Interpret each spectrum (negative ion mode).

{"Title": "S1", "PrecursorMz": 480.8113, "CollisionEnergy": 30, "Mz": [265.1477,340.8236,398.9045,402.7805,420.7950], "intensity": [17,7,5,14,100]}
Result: Likely inorganic or metal-containing ion. RT = 8.3 min

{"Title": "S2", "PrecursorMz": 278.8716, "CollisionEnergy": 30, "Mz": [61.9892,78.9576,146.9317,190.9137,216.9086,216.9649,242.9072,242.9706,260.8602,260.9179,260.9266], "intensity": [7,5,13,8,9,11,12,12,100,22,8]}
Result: Likely inorganic or metal-containing ion. RT = 8.4 min

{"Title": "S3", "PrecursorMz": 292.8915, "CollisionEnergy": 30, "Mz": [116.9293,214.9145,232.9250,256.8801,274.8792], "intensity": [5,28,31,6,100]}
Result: Likely inorganic or metal-containing ion. RT = 9.7 min

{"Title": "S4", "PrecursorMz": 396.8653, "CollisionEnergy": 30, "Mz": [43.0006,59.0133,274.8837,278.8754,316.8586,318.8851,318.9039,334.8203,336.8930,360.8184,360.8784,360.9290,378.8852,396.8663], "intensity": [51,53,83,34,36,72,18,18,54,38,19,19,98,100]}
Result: Likely inorganic or metal-containing ion. A better scan would help confirm this. RT = 9.7 min

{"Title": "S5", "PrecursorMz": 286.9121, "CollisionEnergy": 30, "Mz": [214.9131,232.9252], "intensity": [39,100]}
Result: Likely inorganic or metal-containing ion. A better scan would help confirm this. RT = 9.7 min

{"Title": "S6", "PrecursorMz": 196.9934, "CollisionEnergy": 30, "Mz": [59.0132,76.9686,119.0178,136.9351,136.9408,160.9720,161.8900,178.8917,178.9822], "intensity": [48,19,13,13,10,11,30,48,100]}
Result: Likely inorganic or metal-containing ion. RT = 9.7 min

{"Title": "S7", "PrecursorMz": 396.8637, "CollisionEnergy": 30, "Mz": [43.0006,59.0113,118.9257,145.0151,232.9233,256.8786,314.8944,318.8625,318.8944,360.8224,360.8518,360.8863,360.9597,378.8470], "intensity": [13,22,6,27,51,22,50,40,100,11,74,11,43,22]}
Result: Likely inorganic or metal-containing ion. A better scan would help confirm this. RT = 9.7 min

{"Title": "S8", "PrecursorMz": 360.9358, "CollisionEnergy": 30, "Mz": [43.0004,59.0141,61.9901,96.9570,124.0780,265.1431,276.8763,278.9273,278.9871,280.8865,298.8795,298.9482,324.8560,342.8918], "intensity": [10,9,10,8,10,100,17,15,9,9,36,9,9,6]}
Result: Small ions: 124.0780 C7H10NO-, 59.0141 C2H3O2-. RT = 9.7 min

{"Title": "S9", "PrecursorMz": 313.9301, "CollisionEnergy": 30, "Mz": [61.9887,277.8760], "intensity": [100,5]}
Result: Likely inorganic or metal-containing ion. RT = 9.8 min

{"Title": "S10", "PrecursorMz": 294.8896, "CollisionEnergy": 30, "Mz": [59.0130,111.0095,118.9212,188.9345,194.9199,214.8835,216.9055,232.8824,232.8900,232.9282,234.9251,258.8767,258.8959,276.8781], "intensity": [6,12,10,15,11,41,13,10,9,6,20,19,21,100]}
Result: Likely inorganic or metal-containing ion. A better scan would help confirm this. RT = 9.8 min

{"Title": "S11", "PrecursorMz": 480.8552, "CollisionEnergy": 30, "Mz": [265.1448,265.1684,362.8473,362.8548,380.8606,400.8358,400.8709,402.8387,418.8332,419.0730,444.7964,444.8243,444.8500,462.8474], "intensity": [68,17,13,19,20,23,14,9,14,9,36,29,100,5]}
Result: Likely inorganic or metal-containing ion. A better scan would help confirm this. RT = 9.8 min

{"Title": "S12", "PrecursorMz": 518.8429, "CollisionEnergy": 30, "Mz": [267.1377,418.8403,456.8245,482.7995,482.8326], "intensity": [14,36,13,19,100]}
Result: Likely inorganic or metal-containing ion. RT = 9.8 min

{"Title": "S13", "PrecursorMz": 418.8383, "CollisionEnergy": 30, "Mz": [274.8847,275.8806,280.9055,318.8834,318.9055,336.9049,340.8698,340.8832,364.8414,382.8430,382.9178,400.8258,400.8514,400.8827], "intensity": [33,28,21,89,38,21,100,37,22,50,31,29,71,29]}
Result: Unassigned. The spectrum may be mixed. RT = 9.9 min

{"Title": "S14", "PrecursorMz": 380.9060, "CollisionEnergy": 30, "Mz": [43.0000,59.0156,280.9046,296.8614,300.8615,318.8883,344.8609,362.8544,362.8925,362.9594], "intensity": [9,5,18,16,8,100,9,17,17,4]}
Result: Likely inorganic or metal-containing ion. RT = 9.9 min

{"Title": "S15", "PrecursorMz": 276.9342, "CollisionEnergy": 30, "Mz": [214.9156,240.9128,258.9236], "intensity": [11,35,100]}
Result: Losses from the precursor: H2O to 258.9236, 2 H2O to 240.9128. Formula candidates: C4H7O8P2S- 0.51; C8H6BrO6- 0.08. If right, neutral C4H8O8P2S, [M-H]-. Assuming C4H7O8P2S-: main product ions: 258.9236 C4H5O7P2S-, 240.9128 C4H3O6P2S-, 214.9156 C2HO8P2-. RT = 9.9 min

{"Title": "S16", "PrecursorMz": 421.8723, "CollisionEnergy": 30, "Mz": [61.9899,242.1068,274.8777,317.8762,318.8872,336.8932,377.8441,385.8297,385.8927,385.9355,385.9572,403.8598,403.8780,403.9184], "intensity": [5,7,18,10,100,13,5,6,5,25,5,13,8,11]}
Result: Likely inorganic or metal-containing ion. RT = 10.0 min

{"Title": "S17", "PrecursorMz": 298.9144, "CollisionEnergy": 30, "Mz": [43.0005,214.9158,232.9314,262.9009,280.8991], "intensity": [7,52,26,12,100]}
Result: Likely inorganic or metal-containing ion. A better scan would help confirm this. RT = 10.3 min

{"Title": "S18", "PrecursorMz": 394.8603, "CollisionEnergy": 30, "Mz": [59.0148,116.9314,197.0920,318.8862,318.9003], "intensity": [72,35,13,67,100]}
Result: Likely inorganic or metal-containing ion. A better scan would help confirm this. RT = 10.3 min

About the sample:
Instrument: ABI Sciex 6600 TripleTOF
Study design: Two symbiotic corals, the stony coral Galaxea fascicularis and the soft coral Clavularia inflata, were exposed to acute heat stress (33 °C for 72 h) or kept at 27 °C. Whole holobiont metabolomes were compared to identify lineage-specific thermal responses.
Preparation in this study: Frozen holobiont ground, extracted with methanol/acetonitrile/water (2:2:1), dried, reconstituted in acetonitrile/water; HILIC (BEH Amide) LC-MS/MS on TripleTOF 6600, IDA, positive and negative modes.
Method: HILIC, negative mode
Run type: pooled QC
This injection: chromatography: HILIC; ACQUITY UPLC BEH Amide (100 x 2.1mm,1.7um); material: Holobiont
Title: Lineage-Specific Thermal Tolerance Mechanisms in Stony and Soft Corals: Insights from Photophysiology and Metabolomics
